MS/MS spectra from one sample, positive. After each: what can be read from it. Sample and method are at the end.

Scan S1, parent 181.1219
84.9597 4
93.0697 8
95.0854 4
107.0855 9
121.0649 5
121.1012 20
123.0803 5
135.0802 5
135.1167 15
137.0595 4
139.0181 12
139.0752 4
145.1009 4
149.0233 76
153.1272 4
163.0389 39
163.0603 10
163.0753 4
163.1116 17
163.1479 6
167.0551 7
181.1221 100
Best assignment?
The ion is C11H17O2+. Retention time: 5.8 min.

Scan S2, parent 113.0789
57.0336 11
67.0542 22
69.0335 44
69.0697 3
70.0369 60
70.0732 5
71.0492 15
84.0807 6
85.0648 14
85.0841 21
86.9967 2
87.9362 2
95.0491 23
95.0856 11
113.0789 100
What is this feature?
Ion C6H10NO+, likely [M+H-H2O]+ of C6H11NO2; structure open. Likely class: Pyrrolidines. The selected precursor is its M+1 isotope peak. Retention time: 6.1 min.

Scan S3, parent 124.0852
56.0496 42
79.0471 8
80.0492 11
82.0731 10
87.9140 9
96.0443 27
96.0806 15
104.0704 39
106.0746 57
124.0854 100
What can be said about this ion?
Precursor loses H2O to 106.0746. Low-mass fragments fit 96.0806 C6H10N+, 80.0492 C5H6N+, 56.0496 C3H6N+. No formula scored well. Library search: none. Retention time: 6.5 min.

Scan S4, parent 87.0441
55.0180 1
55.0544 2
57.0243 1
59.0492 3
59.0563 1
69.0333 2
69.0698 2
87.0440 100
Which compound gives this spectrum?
The ion is C4H7O2+. Retention time: 6.7 min.

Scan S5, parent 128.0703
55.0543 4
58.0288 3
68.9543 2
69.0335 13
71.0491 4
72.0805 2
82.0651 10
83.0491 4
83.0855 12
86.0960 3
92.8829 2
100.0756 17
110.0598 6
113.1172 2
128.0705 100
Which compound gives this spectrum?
Ion C6H10NO2+, likely [M+H]+ of C6H9NO2; structure open. Retention time: 6.7 min.
Peak formulas, by exact mass: 55.0543: C4H7+ loss of C2H3NO2; 58.0288: C2H4NO+ loss of C4H6O; 69.0335: C4H5O+ loss of C2H5NO; 71.0491: C4H7O+ loss of C2H3NO; 72.0805: C4H10N+ loss of C2O2; 82.0651: C5H8N+ loss of CH2O2; 83.0491: C5H7O+ loss of CH3NO; 100.0756: C5H10NO+ loss of CO; 110.0598: C6H8NO+ loss of H2O; 128.0705: precursor

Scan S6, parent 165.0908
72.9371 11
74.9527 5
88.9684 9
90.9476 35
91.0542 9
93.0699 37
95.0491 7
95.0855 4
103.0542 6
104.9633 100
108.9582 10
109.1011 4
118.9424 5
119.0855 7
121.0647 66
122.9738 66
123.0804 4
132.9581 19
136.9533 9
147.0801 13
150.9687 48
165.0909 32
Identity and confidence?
Best ion formula, uncertain: C10H13O2+. May be an in-source fragment. Much of the strong signal is not assigned to this ion. Retention time: 6.7 min.

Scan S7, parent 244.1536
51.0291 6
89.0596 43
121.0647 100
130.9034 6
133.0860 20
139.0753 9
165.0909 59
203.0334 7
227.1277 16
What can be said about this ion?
[M+NH4]+ of C12H18O4; a weak lead is 2-[2-(2-phenoxyethoxy)ethoxy]ethanol, OCCOCCOCCOc1ccccc1 or something close to it. Retention time: 6.8 min.
Peak formulas, by exact mass: 89.0596: C4H9O2+ loss of C8H13NO2; 121.0647: C8H9O+ loss of C4H13NO3; 133.0860: C6H13O3+ loss of C6H9NO; 139.0753: C8H11O2+ loss of C4H11NO2; 165.0909: C10H13O2+ loss of C2H9NO2; 227.1277: C12H19O4+ loss of NH3
Chance of each structure for C12H18O4 [M+NH4]+: 2-[2-(2-phenoxyethoxy)ethoxy]ethanol, OCCOCCOCCOc1ccccc1 (0.43); other (0.57)

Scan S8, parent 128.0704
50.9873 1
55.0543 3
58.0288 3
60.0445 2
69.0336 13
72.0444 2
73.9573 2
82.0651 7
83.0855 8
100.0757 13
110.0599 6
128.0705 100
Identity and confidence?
Ion C6H10NO2+, likely [M+H]+ of C6H9NO2; structure open. Retention time: 7.1 min.
Peak formulas, by exact mass: 55.0543: C4H7+ loss of C2H3NO2; 58.0288: C2H4NO+ loss of C4H6O; 60.0445: C2H6NO+ loss of C4H4O; 69.0336: C4H5O+ loss of C2H5NO; 72.0444: C3H6NO+ loss of C3H4O; 82.0651: C5H8N+ loss of CH2O2; 100.0757: C5H10NO+ loss of CO; 110.0599: C6H8NO+ loss of H2O; 128.0705: precursor

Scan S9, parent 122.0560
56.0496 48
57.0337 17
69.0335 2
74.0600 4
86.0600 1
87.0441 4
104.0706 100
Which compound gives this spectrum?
Low-mass fragments fit 57.0337 C3H5O+, 56.0496 C3H6N+. No formula scored well. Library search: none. Retention time: 7.3 min.

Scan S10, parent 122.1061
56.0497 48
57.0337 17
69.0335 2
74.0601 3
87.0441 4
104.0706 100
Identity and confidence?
No formula scored well. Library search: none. Retention time: 7.6 min.

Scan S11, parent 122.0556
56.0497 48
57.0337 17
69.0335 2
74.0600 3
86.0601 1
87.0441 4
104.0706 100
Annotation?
Low-mass fragments fit 56.0497 C3H6N+. No formula scored well. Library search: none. Retention time: 8.1 min.

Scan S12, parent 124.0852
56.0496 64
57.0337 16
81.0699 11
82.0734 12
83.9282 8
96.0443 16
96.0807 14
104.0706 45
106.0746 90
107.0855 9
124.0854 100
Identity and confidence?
Precursor loses H2O to 106.0746. Low-mass fragments fit 96.0807 C6H10N+, 81.0699 C6H9+, 56.0496 C3H6N+. No formula scored well. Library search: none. Retention time: 8.2 min.

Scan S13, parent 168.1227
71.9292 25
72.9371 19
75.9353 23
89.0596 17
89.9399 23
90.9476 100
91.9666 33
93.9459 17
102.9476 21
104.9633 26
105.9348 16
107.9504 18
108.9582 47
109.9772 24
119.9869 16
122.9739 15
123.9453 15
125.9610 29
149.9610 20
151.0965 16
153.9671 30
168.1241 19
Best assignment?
Reads as inorganic or metal-containing ion. Retention time: 8.5 min.

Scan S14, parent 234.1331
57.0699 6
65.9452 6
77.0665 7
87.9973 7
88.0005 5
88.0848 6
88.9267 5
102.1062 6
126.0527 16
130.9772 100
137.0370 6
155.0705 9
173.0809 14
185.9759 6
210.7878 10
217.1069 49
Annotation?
Best ion formula, uncertain: C10H20NO5+. Another ion of the same compound would help confirm this. Retention time: 9.4 min.

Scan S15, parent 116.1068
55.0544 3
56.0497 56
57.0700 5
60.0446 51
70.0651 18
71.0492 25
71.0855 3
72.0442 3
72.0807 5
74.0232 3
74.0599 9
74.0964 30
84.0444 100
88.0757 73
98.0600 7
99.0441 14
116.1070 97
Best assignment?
The ion is C6H14NO+. Retention time: 9.7 min.
Peak formulas, by exact mass: 56.0497: C3H6N+ loss of C3H8O; 57.0700: C4H9+ loss of C2H5NO; 60.0446: C2H6NO+ loss of C4H8; 70.0651: C4H8N+ loss of C2H6O; 71.0492: C4H7O+ loss of C2H7N; 72.0807: C4H10N+ loss of C2H4O; 74.0599: C3H8NO+ loss of C3H6; 74.0964: C4H12N+ loss of C2H2O; 88.0757: C4H10NO+ loss of C2H4; 116.1070: precursor

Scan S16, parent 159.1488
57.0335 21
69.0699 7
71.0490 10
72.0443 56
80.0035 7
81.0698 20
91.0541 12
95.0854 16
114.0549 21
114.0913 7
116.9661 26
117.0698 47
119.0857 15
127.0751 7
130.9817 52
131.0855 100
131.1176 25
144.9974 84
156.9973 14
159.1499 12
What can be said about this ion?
Best ion formula, uncertain: C8H19N2O+. Retention time: 10.0 min.

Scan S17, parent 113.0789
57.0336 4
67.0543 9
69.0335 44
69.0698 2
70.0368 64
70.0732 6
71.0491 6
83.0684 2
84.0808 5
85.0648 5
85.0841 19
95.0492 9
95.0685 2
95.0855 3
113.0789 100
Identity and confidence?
The ion is C6H10NO+. The selected precursor is its M+1 isotope peak. Retention time: 10.1 min.

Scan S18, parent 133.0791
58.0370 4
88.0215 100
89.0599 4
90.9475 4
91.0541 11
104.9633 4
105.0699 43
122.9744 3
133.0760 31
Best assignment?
Best ion formula, uncertain: C5H13N2S+. This spectrum alone may not be enough to confirm it. Retention time: 11.1 min.
Peak formulas, by exact mass: 88.0215: C3H6NS+ loss of C2H7N
Chance of each structure for C5H12N2S [M+H]+: Tetramethylthiourea, CN(C)C(=S)N(C)C (0.52); other (0.48)

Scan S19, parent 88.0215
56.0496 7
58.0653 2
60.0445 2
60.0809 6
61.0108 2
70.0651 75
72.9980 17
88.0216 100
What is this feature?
Best ion formula, uncertain: C3H6NS+. A better scan would help confirm this. Retention time: 11.1 min.

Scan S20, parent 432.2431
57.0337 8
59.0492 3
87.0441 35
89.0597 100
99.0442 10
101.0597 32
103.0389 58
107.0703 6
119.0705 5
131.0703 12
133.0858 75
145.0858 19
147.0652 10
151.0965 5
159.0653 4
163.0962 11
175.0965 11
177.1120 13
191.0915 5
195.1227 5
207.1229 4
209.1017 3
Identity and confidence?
Best ion formula, uncertain: C17H38NO11+. Retention time: 11.3 min.
Peak formulas, by exact mass: 57.0337: C3H5O+; 87.0441: C4H7O2+; 89.0597: C4H9O2+; 99.0442: C5H7O2+; 101.0597: C5H9O2+; 103.0389: C4H7O3+; 107.0703: C4H11O3+; 119.0705: C5H11O3+; 131.0703: C6H11O3+; 133.0858: C6H13O3+; 145.0858: C7H13O3+; 147.0652: C6H11O4+; 151.0965: C6H15O4+; 163.0962: C7H15O4+; 175.0965: C8H15O4+; 177.1120: C8H17O4+; 191.0915: C8H15O5+; 195.1227: C8H19O5+; 207.1229: C9H19O5+
Chance of each structure for C17H34O11 [M+NH4]+: O=C(O)OCCOCCOCCOCCOCCOCCOCCOCCO (0.49); other (0.51)

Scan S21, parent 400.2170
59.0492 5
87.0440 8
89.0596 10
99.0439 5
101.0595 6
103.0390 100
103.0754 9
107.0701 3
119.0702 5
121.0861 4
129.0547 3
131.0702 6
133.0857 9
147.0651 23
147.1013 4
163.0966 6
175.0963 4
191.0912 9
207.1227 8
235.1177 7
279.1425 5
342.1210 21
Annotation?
Best ion formula, uncertain: C16H34NO10+. Retention time: 11.3 min.
Peak formulas, by exact mass: 59.0492: C3H7O+; 87.0440: C4H7O2+; 89.0596: C4H9O2+; 99.0439: C5H7O2+; 101.0595: C5H9O2+; 103.0390: C4H7O3+; 103.0754: C5H11O2+; 119.0702: C5H11O3+; 131.0702: C6H11O3+; 133.0857: C6H13O3+; 147.0651: C6H11O4+; 147.1013: C7H15O3+; 163.0966: C7H15O4+; 175.0963: C8H15O4+; 191.0912: C8H15O5+; 207.1227: C9H19O5+ loss of C7H15NO5; 235.1177: C10H19O6+ loss of C6H15NO4; 279.1425: C12H23O7+ loss of C4H11NO3

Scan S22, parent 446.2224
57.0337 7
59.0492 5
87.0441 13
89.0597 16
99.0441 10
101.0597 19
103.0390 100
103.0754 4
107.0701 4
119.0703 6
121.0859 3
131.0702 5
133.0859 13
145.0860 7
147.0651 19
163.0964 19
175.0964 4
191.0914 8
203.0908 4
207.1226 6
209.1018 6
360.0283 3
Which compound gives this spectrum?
Best ion formula, uncertain: C17H36NO12+. Retention time: 11.4 min.
Peak formulas, by exact mass: 57.0337: C3H5O+; 59.0492: C3H7O+; 87.0441: C4H7O2+; 89.0597: C4H9O2+; 99.0441: C5H7O2+; 101.0597: C5H9O2+; 103.0390: C4H7O3+; 103.0754: C5H11O2+; 119.0703: C5H11O3+; 131.0702: C6H11O3+; 133.0859: C6H13O3+; 145.0860: C7H13O3+; 147.0651: C6H11O4+; 163.0964: C7H15O4+; 191.0914: C8H15O5+; 207.1226: C9H19O5+; 209.1018: C8H17O6+

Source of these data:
Acquired on: Q Exactive HF
Method: LC-HRMS Q Exactive HF, positive mode
Setting: river, Luxembourg monitoring
Extract: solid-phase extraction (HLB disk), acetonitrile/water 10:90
Material: river surface water
Study: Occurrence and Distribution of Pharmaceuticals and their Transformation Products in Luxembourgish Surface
